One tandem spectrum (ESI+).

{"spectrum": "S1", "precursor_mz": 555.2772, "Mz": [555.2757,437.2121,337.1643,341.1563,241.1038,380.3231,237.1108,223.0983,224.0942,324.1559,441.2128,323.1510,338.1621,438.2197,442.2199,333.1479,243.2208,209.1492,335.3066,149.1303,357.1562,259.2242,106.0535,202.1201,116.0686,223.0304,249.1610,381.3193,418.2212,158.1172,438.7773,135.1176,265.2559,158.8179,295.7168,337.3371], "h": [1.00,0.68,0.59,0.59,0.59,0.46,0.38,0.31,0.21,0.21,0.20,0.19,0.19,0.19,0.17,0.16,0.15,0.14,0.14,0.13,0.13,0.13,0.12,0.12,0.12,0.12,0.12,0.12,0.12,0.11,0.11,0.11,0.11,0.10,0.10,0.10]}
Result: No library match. No formula scored well. By mass alone: 135.1176 C10H15+. Observed at 378 s.

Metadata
Species named by the depositors: Porites
MS platform: maXis
Sample: method: maXis QTOF
Data set: Coral Interface Metabolomics
Repository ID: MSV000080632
